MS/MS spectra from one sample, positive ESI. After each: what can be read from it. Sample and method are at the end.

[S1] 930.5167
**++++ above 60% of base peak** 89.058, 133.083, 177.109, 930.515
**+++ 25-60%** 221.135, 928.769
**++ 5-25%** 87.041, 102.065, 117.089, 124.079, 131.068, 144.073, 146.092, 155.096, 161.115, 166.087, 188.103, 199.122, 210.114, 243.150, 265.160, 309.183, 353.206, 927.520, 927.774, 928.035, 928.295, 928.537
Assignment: Best ion formula, uncertain: C48H77NNaO15+. This ion alone may not settle the call. Retention 259 s.

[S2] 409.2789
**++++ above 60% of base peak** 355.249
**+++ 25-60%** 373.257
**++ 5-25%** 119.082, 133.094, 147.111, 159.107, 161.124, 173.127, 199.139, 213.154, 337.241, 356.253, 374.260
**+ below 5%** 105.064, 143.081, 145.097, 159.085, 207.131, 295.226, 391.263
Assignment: Mass differences fit 2 H2O to 373.257, 3 H2O to 355.249. Formula: undetermined. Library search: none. Retention 266 s.

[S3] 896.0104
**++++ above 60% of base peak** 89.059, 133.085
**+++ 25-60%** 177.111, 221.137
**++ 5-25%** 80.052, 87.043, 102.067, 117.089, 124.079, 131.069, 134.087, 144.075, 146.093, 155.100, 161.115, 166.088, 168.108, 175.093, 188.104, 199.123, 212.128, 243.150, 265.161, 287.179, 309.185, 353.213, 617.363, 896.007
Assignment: Small ions: 144.075 C5H10N3O2+, 89.059 C4H9O2+, 87.043 C4H7O2+. Often a marker: 89.059 (polyethylene glycol unit); isomers are possible. Formula: undetermined. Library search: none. Retention 258 s.

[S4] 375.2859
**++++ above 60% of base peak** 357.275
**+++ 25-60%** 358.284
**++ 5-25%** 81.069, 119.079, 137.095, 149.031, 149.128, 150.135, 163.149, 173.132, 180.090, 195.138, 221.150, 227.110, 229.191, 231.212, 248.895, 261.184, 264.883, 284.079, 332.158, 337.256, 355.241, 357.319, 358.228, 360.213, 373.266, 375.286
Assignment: Mass differences fit H2O to 357.275. Ranked ion formulas (unconfirmed): C19H39N2O5+, score 0.66. The first would be C19H38N2O5 as [M+H]+. Assuming C19H39N2O5+: assigned ions: 357.275 C19H37N2O4+, 261.184 C17H25O2+, 231.212 C17H27+, 229.191 C12H25N2O2+, 221.150 C9H21N2O4+, 195.138 C12H19O2+, 173.132 C13H17+, 163.149 C12H19+, 149.128 C6H17N2O2+, 137.095 C9H13O+, 81.069 C6H9+. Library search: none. Retention 264 s.

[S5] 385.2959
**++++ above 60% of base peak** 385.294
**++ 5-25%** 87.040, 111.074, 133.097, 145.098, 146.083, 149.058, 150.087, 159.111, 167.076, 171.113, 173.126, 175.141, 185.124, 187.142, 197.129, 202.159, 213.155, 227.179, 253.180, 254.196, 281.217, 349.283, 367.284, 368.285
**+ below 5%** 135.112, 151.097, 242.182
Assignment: Mass differences fit H2O to 367.284. Small ions: 135.112 C5H15N2O2+. Formula: undetermined. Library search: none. Retention 266 s.

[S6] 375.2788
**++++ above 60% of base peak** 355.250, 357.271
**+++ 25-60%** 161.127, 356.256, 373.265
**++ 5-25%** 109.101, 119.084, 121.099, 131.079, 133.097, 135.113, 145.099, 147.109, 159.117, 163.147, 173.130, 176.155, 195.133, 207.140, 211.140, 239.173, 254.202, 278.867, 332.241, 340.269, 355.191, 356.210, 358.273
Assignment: Small ions: 159.117 C12H15+, 109.101 C8H13+. Formula: undetermined. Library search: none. Retention 265 s.

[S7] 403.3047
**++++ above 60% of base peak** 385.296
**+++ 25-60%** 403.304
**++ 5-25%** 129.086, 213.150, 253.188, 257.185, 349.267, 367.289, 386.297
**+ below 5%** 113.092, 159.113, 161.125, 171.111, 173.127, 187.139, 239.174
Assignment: Mass differences fit H2O to 385.296. Ranked ion formulas (unconfirmed): C23H39N4O2+, score 0.11. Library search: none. Retention 266 s.

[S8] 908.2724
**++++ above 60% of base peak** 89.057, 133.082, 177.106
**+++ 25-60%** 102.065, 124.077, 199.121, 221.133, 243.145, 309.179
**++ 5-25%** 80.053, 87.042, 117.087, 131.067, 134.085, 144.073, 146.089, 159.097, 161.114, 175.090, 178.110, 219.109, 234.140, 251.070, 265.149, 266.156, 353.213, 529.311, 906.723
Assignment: Small ions: 124.077 C7H10NO+, 102.065 C3H8N3O+. Formula: undetermined. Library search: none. Retention 260 s.

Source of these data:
Species: Homo sapiens
MS platform: impact
Run details: method: C18 reverse phase, ESI positive, Maxis Impact HD; clinical group: healthy; time: day 2; material: feces; extract: ethanol-water (9:1)
Dataset: Malawi Legume Study
Repository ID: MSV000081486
